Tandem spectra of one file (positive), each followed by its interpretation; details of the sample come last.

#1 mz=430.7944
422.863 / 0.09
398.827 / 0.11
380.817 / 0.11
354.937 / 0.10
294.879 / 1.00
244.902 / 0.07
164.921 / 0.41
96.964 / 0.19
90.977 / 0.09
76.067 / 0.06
Likely inorganic or metal-containing ion. Confidence 0.80. The spectrum may be mixed. RT 2002 s. CE 27.5.

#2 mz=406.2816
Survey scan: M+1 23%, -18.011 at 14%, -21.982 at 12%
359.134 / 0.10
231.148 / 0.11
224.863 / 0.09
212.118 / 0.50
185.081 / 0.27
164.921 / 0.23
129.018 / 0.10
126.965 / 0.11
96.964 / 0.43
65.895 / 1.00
The ion is C20H40NO7+. A better scan would help confirm this. Some main peaks are unassigned, so the spectrum may be mixed. RT 2006 s. CE 27.5.

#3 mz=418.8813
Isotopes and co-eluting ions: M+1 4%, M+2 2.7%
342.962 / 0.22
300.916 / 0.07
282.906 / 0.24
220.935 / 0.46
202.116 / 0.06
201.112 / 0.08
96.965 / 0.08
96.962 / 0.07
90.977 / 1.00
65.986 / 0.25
Likely inorganic or metal-containing ion. Confidence 0.80. RT 2008 s. CE 27.5.

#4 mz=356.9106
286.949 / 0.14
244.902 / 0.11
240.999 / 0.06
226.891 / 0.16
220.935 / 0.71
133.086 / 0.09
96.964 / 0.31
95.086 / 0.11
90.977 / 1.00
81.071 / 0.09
Likely inorganic or metal-containing ion. A better scan would help confirm this. Confidence 0.78. The spectrum may be mixed. RT 2009 s. CE 27.5.

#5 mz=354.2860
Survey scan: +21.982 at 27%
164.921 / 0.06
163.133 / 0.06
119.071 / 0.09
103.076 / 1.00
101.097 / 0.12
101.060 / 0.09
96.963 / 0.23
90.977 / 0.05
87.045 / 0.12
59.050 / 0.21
Ion C17H40NO6+, likely [M+NH4]+ of C17H36O6; structure open. Class: Organooxygen compounds. A better scan would help confirm this. Confidence 0.88. RT 2010 s. CE 27.5.
Chance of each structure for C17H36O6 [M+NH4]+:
CCCCOCCOCCOCOCCOCCOCCCC, p=38%
none of these, p=62%
Annotated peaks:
m/z 59.050 C3H7O+
m/z 87.045 C4H7O2+
m/z 101.060 C5H9O2+
m/z 101.097 C6H13O+
m/z 103.076 C5H11O2+
m/z 119.071 C5H11O3+
m/z 163.133 C8H19O3+

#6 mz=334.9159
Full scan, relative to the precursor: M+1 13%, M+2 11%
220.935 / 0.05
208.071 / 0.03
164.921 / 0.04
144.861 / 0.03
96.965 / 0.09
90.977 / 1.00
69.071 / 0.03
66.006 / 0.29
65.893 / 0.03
Likely inorganic or metal-containing ion. Confidence 0.80. RT 2012 s. CE 27.5.

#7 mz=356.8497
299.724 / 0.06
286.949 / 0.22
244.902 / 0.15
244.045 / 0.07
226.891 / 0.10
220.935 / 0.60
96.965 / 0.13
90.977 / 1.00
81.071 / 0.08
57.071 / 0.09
Likely inorganic or metal-containing ion. Confidence 0.80. The spectrum may be mixed. RT 2013 s. CE 27.5.

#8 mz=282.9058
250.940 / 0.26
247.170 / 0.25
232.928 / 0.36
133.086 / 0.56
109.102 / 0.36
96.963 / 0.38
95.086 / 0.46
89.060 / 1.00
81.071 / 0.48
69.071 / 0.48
By mass alone: 81.071 C6H9+. No confident formula. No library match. The spectrum may be mixed. RT 2014 s. CE 27.5.

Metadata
Sample origin: Homo sapiens
Mass spectrometer: Thermo Q Exactive Orbitrap
Material: adipose tissue
Extract: acetonitrile phase (polar lipids)
Clinical group: healthy
Sample metadata: chromatography: Reversed phase; Thermo Accucore C18 (150 x 2.1mm,2.6um); sample source: Gluteal WAT; extraction phase: ACN
Title: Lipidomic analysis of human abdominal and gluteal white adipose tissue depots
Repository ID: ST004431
